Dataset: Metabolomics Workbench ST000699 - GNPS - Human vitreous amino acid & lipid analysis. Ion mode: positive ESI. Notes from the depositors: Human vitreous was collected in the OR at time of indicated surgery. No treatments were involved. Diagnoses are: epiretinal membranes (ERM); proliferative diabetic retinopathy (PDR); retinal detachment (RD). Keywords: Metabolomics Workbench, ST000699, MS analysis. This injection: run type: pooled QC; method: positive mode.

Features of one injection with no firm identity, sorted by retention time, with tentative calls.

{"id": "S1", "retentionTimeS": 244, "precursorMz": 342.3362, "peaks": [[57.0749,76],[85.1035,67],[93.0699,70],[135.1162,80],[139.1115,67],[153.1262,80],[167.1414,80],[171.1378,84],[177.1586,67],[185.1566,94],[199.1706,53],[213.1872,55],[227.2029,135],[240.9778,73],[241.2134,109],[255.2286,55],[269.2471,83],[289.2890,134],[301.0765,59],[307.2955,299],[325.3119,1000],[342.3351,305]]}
Composition C21H44NO2+; not identified further. This scan alone may not settle the call.
Assigned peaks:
- 93.0699: C7H9+
- 135.1162: C10H15+
- 139.1115: C9H15O+
- 171.1378: C10H19O2+
- 199.1706: C12H23O2+
- 269.2471: C17H33O2+ loss of C4H11N
- 289.2890: C21H37+ loss of 2 H2O + NH3
- 325.3119: C21H41O2+ loss of NH3
- 342.3351: precursor

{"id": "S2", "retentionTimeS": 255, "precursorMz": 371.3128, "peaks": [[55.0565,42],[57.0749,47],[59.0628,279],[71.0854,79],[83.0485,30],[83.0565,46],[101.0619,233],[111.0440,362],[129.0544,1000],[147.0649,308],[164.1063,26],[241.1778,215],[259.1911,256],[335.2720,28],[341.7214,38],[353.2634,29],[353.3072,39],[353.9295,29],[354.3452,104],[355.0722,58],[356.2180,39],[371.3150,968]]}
[M+H]+ of C22H42O4; best candidate, uncertain: Di(2-ethylhexyl) adipate, CCCCC(CC)COC(=O)CCCCC(=O)OCC(CC)CCCC. Class: Fatty Acyls. This scan alone may not settle the call.
Structure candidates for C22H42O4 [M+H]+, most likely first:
- Di(2-ethylhexyl) adipate, CCCCC(CC)COC(=O)CCCCC(=O)OCC(CC)CCCC (58%)
- bis(2,2,4-trimethylpentyl) hexanedioate, CC(C)CC(C)(C)COC(=O)CCCCC(=O)OCC(C)(C)CC(C)C (4%)
- Dioctyl adipate, CCCCCCCCOC(=O)CCCCC(=O)OCCCCCCCC (3%)
- none of these (35%)
Assigned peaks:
- 71.0854: C5H11+
- 111.0440: C6H7O2+
- 129.0544: C6H9O3+
- 147.0649: C6H11O4+
- 259.1911: C14H27O4+
- 371.3150: precursor

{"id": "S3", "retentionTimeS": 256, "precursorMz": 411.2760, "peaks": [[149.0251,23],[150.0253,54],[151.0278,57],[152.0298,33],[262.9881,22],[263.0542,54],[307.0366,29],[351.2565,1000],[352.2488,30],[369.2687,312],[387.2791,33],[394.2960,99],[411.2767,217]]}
Precursor loses C2H2O to 369.2687, C2H4O2 to 351.2565.

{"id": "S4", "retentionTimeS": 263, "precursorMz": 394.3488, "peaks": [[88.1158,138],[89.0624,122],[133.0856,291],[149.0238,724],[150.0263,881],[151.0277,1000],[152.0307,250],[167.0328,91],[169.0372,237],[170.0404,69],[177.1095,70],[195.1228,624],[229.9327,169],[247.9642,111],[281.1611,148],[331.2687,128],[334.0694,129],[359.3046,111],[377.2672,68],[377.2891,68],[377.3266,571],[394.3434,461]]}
Tentative composition C21H48NO5+. This spectrum alone may not be enough to confirm it.

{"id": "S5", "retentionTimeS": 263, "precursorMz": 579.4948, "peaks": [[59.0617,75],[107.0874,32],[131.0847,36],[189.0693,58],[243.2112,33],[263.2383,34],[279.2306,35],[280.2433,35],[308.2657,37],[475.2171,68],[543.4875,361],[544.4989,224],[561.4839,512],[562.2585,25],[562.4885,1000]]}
Precursor loses H2O to 561.4839. Small ions: 59.0617 C2H7N2+.

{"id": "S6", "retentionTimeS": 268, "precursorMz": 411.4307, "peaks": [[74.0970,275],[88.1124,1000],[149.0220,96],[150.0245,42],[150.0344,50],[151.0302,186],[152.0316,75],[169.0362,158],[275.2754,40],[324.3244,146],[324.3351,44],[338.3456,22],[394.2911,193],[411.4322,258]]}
Ion C26H55N2O+, likely [M]+ of C26H55N2O; structure open. Class: Fatty Acyls.
Structure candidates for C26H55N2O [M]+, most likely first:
- dimethyl-[3-(octadecanoylamino)propyl]-propylazanium, CCCCCCCCCCCCCCCCCC(=O)NCCC[N+](C)(C)CCC (36%)
- diethyl-methyl-[3-(octadecanoylamino)propyl]azanium, CCCCCCCCCCCCCCCCCC(=O)NCCC[N+](C)(CC)CC (16%)
- CCCCCCCCCCCCCCCCCC(=O)NC(CC)[N+](C)(C)CCC (in silico) (4%)
- none of these (44%)
Assigned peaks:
- 74.0970: C4H12N+
- 88.1124: C5H14N+
- 324.3244: C21H42NO+ loss of C5H13N
- 411.4322: precursor

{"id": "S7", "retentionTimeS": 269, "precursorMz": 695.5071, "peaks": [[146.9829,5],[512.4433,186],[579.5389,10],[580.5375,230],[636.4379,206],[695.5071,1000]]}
Composition C37H73N2NaO6P+; not identified further. Class: Sphingolipids.
Assigned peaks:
- 636.4379: C34H64NNaO6P+ loss of C3H9N
- 695.5071: precursor

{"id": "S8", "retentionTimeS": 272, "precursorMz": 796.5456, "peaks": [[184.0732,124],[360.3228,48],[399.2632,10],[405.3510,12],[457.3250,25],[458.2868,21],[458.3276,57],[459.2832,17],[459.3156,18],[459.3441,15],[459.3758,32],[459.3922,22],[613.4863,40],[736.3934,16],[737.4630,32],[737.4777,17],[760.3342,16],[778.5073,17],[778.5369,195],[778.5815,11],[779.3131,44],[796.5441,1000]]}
A weak lead: PC 36:5;O, C44H78NO9P, [M+H]+.
Assigned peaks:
- 184.0732: C5H15NO4P+
- 458.2868: C20H45NO8P+
- 459.3441: C29H47O4+
- 737.4777: C41H70O9P+ loss of C3H9N
- 778.5369: C44H77NO8P+ loss of H2O
- 796.5441: precursor
